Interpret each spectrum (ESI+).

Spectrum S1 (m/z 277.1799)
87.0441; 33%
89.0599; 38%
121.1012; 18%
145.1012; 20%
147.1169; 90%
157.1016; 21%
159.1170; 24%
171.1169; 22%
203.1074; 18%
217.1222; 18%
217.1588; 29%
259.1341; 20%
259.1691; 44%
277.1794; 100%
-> Ion C17H25O3+, likely [M+H]+ of C17H24O3; structure open. Eluted at 9.9 min.
Fragment ions: 277.1794 = C17H25O3+ precursor; 259.1691 = C17H23O2+; 217.1588 = C15H21O+; 217.1222 = C14H17O2+; 203.1074 = C13H15O2+; 171.1169 = C13H15+; 159.1170 = C12H15+; 157.1016 = C12H13+; 147.1169 = C11H15+; 145.1012 = C11H13+; 121.1012 = C9H13+; 87.0441 = C4H7O2+

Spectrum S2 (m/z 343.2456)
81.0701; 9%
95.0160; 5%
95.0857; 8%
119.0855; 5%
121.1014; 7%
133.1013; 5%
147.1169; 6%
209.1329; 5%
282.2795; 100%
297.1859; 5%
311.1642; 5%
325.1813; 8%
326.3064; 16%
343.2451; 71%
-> Composition C17H36NaO5+; not identified further. This ion alone may not settle the call. Eluted at 10.1 min.

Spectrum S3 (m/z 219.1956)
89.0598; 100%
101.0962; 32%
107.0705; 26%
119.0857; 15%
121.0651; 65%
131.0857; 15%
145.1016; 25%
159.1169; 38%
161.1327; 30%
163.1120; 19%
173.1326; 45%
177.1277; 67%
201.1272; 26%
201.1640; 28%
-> Composition C12H27O3+; not identified further. A better scan would help confirm this. Eluted at 10.0 min.

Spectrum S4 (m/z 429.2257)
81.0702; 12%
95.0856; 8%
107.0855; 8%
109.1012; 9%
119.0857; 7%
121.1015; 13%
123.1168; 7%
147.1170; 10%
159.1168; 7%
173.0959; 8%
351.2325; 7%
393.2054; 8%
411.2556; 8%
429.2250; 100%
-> Best ion formula, uncertain: C25H33O6+. A better scan would help confirm this. Eluted at 10.0 min.
Fragment ions: 429.2250 = C25H33O6+ precursor; 393.2054 = C25H29O4+; 351.2325 = C24H31O2+; 173.0959 = C12H13O+; 159.1168 = C12H15+; 147.1170 = C11H15+; 123.1168 = C9H15+; 121.1015 = C9H13+; 119.0857 = C9H11+; 109.1012 = C8H13+; 107.0855 = C8H11+; 95.0856 = C7H11+; 81.0702 = C6H9+

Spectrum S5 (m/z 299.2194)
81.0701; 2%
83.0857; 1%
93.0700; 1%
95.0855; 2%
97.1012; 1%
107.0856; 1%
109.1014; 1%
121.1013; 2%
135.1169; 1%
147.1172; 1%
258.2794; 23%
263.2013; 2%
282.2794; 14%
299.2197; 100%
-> Composition C15H32NaO4+; not identified further. This ion alone may not settle the call. Eluted at 10.0 min.

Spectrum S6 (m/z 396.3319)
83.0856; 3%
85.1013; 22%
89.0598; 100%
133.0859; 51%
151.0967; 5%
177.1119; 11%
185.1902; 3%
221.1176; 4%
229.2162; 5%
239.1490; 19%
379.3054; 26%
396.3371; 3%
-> [M+NH4]+ of C20H42O6; a weak lead is 2-[2-[2-[2-(2-decoxyethoxy)ethoxy]ethoxy]ethoxy]ethanol, CCCCCCCCCCOCCOCCOCCOCCOCCO or something close to it. Class: Organooxygen compounds. Eluted at 10.4 min.
Fragment ions: 396.3371 = C20H46NO6+ precursor; 379.3054 = C20H43O6+; 239.1490 = C10H23O6+; 177.1119 = C8H17O4+; 151.0967 = C6H15O4+; 133.0859 = C6H13O3+; 89.0598 = C4H9O2+; 85.1013 = C6H13+
Ranked candidates for C20H42O6 [M+NH4]+: 2-[2-[2-[2-(2-decoxyethoxy)ethoxy]ethoxy]ethoxy]ethanol, CCCCCCCCCCOCCOCCOCCOCCOCCO 0.51; CCCCC(C)CCCCOCCOCCOCCOCCOCCO 0.06; CCCCCCC(C)CCOCCOCCOCCOCCOCCO 0.05; CC(C)CCCCCCCOCCOCCOCCOCCOCCO 0.04; CCCCCC(C)CCCOCCOCCOCCOCCOCCO 0.04; not listed 0.30

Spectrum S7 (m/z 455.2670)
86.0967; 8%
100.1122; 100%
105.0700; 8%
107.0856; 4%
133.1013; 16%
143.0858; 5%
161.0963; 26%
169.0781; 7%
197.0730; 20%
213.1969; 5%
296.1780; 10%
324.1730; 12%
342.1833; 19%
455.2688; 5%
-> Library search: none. Formula: undetermined. Small ions: 133.1013 C10H13+, 105.0700 C8H9+, 100.1122 C6H14N+, 86.0967 C5H12N+. Eluted at 10.2 min.

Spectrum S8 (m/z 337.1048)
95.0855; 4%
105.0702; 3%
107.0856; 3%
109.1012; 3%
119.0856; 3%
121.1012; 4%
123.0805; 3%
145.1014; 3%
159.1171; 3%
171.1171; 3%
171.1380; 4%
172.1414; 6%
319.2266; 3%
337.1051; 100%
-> Best ion formula, uncertain: C18H18NaO5+. A better scan would help confirm this. Eluted at 10.0 min.
Fragment ions: 337.1051 = C18H18NaO5+ precursor; 171.1171 = C13H15+; 159.1171 = C12H15+; 145.1014 = C11H13+; 123.0805 = C8H11O+; 121.1012 = C9H13+; 119.0856 = C9H11+; 109.1012 = C8H13+; 107.0856 = C8H11+; 105.0702 = C8H9+; 95.0855 = C7H11+

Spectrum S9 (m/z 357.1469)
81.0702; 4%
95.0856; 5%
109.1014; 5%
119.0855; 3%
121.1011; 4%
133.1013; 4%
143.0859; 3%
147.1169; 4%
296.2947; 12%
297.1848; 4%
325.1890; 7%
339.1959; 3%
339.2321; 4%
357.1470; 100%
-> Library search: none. Formula: undetermined. Small ions: 147.1169 C11H15+, 143.0859 C11H11+, 133.1013 C10H13+, 121.1011 C9H13+, 119.0855 C9H11+, 109.1014 C8H13+, 95.0856 C7H11+, 81.0702 C6H9+. Eluted at 10.4 min.

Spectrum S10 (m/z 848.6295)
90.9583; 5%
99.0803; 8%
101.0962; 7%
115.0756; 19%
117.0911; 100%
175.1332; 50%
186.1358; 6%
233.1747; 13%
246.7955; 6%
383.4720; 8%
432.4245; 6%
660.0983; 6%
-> Likely CC(O)COC(C)COC(C)COC(C)COC(C)COC(C)COC(C)COC(C)COC(C)COC(C)COC(C)COC(C)COC(C)COC(C)CO (C42H86O15, [M+NH4]+). Class: Organooxygen compounds. Eluted at 10.4 min.
Fragment ions: 233.1747 = C12H25O4+; 175.1332 = C9H19O3+; 117.0911 = C6H13O2+; 115.0756 = C6H11O2+; 101.0962 = C6H13O+; 99.0803 = C6H11O+
Ranked candidates for C42H86O15 [M+NH4]+: CC(O)COC(C)COC(C)COC(C)COC(C)COC(C)COC(C)COC(C)COC(C)COC(C)COC(C)COC(C)COC(C)COC(C)CO 0.77; not listed 0.23

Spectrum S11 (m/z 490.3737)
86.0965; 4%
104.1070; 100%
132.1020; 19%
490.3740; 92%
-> [M+H]+ of C26H51NO7; probably LDGCC 16:0, CCCCCCCCCCCCCCCC(=O)OCC(O)COC(OCC[N+](C)(C)C)C(=O)[O-] or a near isomer. Eluted at 10.4 min.
Fragment ions: 490.3740 = C26H52NO7+ precursor; 132.1020 = C6H14NO2+; 104.1070 = C5H14NO+; 86.0965 = C5H12N+
Ranked candidates for C26H51NO7 [M+H]+: LDGCC 16:0, CCCCCCCCCCCCCCCC(=O)OCC(O)COC(OCC[N+](C)(C)C)C(=O)[O-] 0.84; not listed 0.16

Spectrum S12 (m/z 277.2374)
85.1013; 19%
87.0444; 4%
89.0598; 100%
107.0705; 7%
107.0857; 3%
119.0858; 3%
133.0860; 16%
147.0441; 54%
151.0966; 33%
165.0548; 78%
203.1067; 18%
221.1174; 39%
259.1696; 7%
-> [M+H]+ of C15H32O4; best candidate, uncertain: 2-[2-(2-nonoxyethoxy)ethoxy]ethanol, CCCCCCCCCOCCOCCOCCO. Eluted at 10.0 min.

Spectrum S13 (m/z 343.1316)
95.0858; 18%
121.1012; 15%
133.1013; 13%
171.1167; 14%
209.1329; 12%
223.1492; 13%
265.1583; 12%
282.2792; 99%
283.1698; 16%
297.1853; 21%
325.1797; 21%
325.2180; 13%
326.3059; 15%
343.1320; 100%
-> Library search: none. Formula: undetermined. Small ions: 171.1167 C13H15+, 133.1013 C10H13+, 121.1012 C9H13+, 95.0858 C7H11+. Eluted at 10.1 min.

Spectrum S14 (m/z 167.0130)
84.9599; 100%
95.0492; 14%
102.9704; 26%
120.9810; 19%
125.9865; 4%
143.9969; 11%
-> Likely inorganic or metal-containing ion. Eluted at 9.8 min.

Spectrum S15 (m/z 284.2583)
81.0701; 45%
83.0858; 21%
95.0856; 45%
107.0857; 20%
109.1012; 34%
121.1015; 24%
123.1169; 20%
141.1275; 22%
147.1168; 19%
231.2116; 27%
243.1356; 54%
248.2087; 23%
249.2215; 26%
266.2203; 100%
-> Composition C17H34NO2+; not identified further. Eluted at 10.3 min.
Fragment ions: 249.2215 = C17H29O+; 231.2116 = C17H27+; 147.1168 = C11H15+; 141.1275 = C9H17O+; 123.1169 = C9H15+; 121.1015 = C9H13+; 109.1012 = C8H13+; 107.0857 = C8H11+; 95.0856 = C7H11+; 83.0858 = C6H11+; 81.0701 = C6H9+

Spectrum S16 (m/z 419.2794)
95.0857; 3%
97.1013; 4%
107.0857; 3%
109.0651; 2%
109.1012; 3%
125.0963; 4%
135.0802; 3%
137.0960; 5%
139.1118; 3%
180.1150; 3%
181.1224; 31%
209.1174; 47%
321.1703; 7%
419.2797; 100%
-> [M+H]+ of C25H38O5; probably smenopyrone, CCc1oc(C(C)C(O)C(C)C2=C(C)C(=O)C(C)C(C(C)CC)O2)c(C)c(=O)c1C or a near isomer. Class: Prenol lipids. Eluted at 10.1 min.
Fragment ions: 419.2797 = C25H39O5+ precursor; 321.1703 = C18H25O5+; 209.1174 = C12H17O3+; 181.1224 = C11H17O2+; 139.1118 = C9H15O+; 137.0960 = C9H13O+; 135.0802 = C9H11O+; 125.0963 = C8H13O+; 109.1012 = C8H13+; 109.0651 = C7H9O+; 107.0857 = C8H11+; 97.1013 = C7H13+; 95.0857 = C7H11+
Ranked candidates for C25H38O5 [M+H]+: smenopyrone, CCc1oc(C(C)C(O)C(C)C2=C(C)C(=O)C(C)C(C(C)CC)O2)c(C)c(=O)c1C 0.40; not listed 0.60

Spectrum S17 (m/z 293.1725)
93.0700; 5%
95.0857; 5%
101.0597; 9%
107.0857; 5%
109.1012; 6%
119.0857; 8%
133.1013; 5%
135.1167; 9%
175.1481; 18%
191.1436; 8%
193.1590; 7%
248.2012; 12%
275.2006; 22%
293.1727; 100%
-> Ion C15H26NaO4+, likely [M+Na]+ of C15H26O4; structure open. Eluted at 10.0 min.
Fragment ions: 293.1727 = C15H26NaO4+ precursor; 193.1590 = C13H21O+; 191.1436 = C13H19O+; 175.1481 = C13H19+; 135.1167 = C10H15+; 133.1013 = C10H13+; 119.0857 = C9H11+; 109.1012 = C8H13+; 107.0857 = C8H11+; 101.0597 = C5H9O2+; 95.0857 = C7H11+; 93.0700 = C7H9+

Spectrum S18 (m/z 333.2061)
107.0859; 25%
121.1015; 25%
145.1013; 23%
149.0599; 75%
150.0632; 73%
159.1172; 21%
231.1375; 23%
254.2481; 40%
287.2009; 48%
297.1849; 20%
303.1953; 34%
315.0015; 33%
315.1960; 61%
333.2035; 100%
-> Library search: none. Formula: undetermined. Mass differences fit H2O to 315.1960, CH2O to 303.1953, 2 H2O to 297.1849, CH2O2 to 287.2009. Small ions: 159.1172 C12H15+, 145.1013 C11H13+, 121.1015 C9H13+, 107.0859 C8H11+. Eluted at 9.9 min.

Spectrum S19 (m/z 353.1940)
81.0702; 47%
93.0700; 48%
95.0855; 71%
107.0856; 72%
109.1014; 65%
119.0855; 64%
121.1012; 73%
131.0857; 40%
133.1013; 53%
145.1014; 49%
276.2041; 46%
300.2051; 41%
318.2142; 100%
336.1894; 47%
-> Ion C17H30NaO6+, likely [M+Na]+ of C17H30O6; structure open. This ion alone may not settle the call. Eluted at 9.8 min.
Fragment ions: 145.1014 = C11H13+; 133.1013 = C10H13+; 131.0857 = C10H11+; 121.1012 = C9H13+; 119.0855 = C9H11+; 109.1014 = C8H13+; 107.0856 = C8H11+; 95.0855 = C7H11+; 93.0700 = C7H9+; 81.0702 = C6H9+

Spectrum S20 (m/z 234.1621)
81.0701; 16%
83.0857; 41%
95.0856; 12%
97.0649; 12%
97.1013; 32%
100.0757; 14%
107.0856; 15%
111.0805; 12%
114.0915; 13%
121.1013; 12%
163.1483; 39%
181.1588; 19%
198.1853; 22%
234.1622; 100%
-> [M+H]+ of C12H24ClNO; a weak lead is 12-chlorododecanamide, NC(=O)CCCCCCCCCCCCl or something close to it. Eluted at 9.8 min.
Fragment ions: 234.1622 = C12H25ClNO+ precursor; 198.1853 = C12H24NO+; 121.1013 = C9H13+; 114.0915 = C6H12NO+; 111.0805 = C7H11O+; 107.0856 = C8H11+; 100.0757 = C5H10NO+; 97.1013 = C7H13+; 97.0649 = C6H9O+; 95.0856 = C7H11+; 83.0857 = C6H11+; 81.0701 = C6H9+
Ranked candidates for C12H24ClNO [M+H]+: 12-chlorododecanamide, NC(=O)CCCCCCCCCCCCl 0.68; not listed 0.32

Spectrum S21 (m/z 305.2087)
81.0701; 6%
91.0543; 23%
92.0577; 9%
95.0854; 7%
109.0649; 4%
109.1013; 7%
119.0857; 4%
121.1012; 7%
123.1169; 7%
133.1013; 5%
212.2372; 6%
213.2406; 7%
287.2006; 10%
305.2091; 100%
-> Best ion formula, uncertain: C17H30NaO3+. This ion alone may not settle the call. Eluted at 10.3 min.
Fragment ions: 305.2091 = C17H30NaO3+ precursor; 133.1013 = C10H13+; 123.1169 = C9H15+; 121.1012 = C9H13+; 119.0857 = C9H11+; 109.1013 = C8H13+; 109.0649 = C7H9O+; 95.0854 = C7H11+; 91.0543 = C7H7+; 81.0701 = C6H9+

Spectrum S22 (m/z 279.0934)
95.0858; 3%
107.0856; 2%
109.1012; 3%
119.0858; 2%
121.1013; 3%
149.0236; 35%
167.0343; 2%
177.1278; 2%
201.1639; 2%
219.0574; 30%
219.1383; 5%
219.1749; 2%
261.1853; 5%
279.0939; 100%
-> Composition C18H16OP+; not identified further. A better scan would help confirm this. Eluted at 10.2 min.

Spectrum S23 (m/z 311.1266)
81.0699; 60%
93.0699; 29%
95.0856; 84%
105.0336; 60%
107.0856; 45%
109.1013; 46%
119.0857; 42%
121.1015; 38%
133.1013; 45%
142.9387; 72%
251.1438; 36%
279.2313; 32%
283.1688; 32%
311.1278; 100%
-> Best ion formula, uncertain: C19H19O4+. Possibly formed in the source. Eluted at 10.0 min.
Fragment ions: 311.1278 = C19H19O4+ precursor; 133.1013 = C10H13+; 121.1015 = C9H13+; 119.0857 = C9H11+; 109.1013 = C8H13+; 107.0856 = C8H11+; 105.0336 = C7H5O+; 95.0856 = C7H11+; 93.0699 = C7H9+; 81.0699 = C6H9+

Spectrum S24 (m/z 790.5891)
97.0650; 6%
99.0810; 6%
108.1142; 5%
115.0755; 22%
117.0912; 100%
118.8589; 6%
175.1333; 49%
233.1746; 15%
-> Likely CC(O)COC(C)COC(C)COC(C)COC(C)COC(C)COC(C)COC(C)COC(C)COC(C)COC(C)COC(C)COC(C)CO (C39H80O14, [M+NH4]+). Class: Organooxygen compounds. Eluted at 10.2 min.
Fragment ions: 233.1746 = C12H25O4+; 175.1333 = C9H19O3+; 117.0912 = C6H13O2+; 115.0755 = C6H11O2+; 99.0810 = C6H11O+; 97.0650 = C6H9O+
Ranked candidates for C39H80O14 [M+NH4]+: CC(O)COC(C)COC(C)COC(C)COC(C)COC(C)COC(C)COC(C)COC(C)COC(C)COC(C)COC(C)COC(C)CO 0.75; not listed 0.25

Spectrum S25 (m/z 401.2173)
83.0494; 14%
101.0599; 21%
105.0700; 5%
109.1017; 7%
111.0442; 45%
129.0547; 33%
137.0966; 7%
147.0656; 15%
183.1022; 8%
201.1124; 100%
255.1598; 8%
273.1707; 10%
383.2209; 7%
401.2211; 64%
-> Possibly a dimer of the ion at 201.1124. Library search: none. Ranked ion formulas (unconfirmed): C20H33O8+ (93% of fragment height). The first would be C20H32O8 as [M+H]+. If C20H33O8+: fragments: 273.1707 C14H25O5+, 255.1598 C14H23O4+, 201.1124 C10H17O4+, 183.1022 C10H15O3+, 147.0656 C6H11O4+, 137.0966 C9H13O+, 129.0547 C6H9O3+, 111.0442 C6H7O2+, 109.1017 C8H13+, 105.0700 C8H9+, 101.0599 C5H9O2+, 83.0494 C5H7O+. Eluted at 9.8 min.

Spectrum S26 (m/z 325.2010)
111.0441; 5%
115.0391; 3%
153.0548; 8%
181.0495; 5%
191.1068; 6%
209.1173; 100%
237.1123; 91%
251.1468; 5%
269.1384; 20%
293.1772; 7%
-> Ion C18H29O5+, likely [M+H]+ of C18H28O5; structure open. Eluted at 10.1 min.
Fragment ions: 269.1384 = C14H21O5+; 237.1123 = C13H17O4+; 209.1173 = C12H17O3+; 191.1068 = C12H15O2+; 181.0495 = C9H9O4+; 153.0548 = C8H9O3+; 111.0441 = C6H7O2+

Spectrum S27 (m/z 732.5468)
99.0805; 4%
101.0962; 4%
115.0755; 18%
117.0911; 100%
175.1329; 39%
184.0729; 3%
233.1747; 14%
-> Likely PPG (12), CC(O)COC(C)COC(C)COC(C)COC(C)COC(C)COC(C)COC(C)COC(C)COC(C)COC(C)COC(C)CO (C36H74O13, [M+NH4]+). Class: Organooxygen compounds. Eluted at 9.9 min.
Fragment ions: 233.1747 = C12H25O4+; 175.1329 = C9H19O3+; 117.0911 = C6H13O2+; 115.0755 = C6H11O2+; 101.0962 = C6H13O+; 99.0805 = C6H11O+
Ranked candidates for C36H74O13 [M+NH4]+: PPG (12), CC(O)COC(C)COC(C)COC(C)COC(C)COC(C)COC(C)COC(C)COC(C)COC(C)COC(C)COC(C)CO 0.89; not listed 0.11

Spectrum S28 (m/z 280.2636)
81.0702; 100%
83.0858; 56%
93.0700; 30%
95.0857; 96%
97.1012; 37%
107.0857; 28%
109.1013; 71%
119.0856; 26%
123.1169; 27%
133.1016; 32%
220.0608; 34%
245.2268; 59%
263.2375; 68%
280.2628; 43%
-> Likely the lipid FA 18:2 amide (C18H33NO, [M+H]+). Eluted at 10.2 min.
Fragment ions: 280.2628 = C18H34NO+ precursor; 263.2375 = C18H31O+; 245.2268 = C18H29+; 133.1016 = C10H13+; 123.1169 = C9H15+; 119.0856 = C9H11+; 109.1013 = C8H13+; 107.0857 = C8H11+; 97.1012 = C7H13+; 95.0857 = C7H11+; 93.0700 = C7H9+; 83.0858 = C6H11+; 81.0702 = C6H9+

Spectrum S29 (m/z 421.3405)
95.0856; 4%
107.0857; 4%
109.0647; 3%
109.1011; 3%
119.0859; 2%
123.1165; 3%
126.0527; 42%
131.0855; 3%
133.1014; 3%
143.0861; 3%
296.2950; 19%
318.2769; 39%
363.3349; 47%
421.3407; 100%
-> [M+Na]+ of C23H46N2O3; probably pendecamaine, CCCCCCCCCCCCCCCC(=O)NCCC[N+](C)(C)CC(=O)[O-] or a near isomer. Eluted at 10.2 min.
Fragment ions: 421.3407 = C23H46N2NaO3+ precursor; 363.3349 = C21H44N2NaO+; 318.2769 = C19H37NNaO+; 296.2950 = C19H38NO+; 143.0861 = C11H11+; 133.1014 = C10H13+; 131.0855 = C10H11+; 126.0527 = C4H9NNaO2+; 123.1165 = C9H15+; 119.0859 = C9H11+; 109.1011 = C8H13+; 109.0647 = C7H9O+; 107.0857 = C8H11+; 95.0856 = C7H11+
Ranked candidates for C23H46N2O3 [M+Na]+: pendecamaine, CCCCCCCCCCCCCCCC(=O)NCCC[N+](C)(C)CC(=O)[O-] 0.75; not listed 0.25

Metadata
Source given for the study: environmental samples
Acquired on: Q Exactive
Preparation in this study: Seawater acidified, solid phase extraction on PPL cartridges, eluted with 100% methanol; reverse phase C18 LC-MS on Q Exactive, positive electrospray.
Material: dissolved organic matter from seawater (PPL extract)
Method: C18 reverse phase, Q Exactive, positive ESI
Extract: solid phase extraction (PPL), methanol
Project: Lab ETNP 2017 and 2018
Tags: DOM, marine metabolomes
Accession: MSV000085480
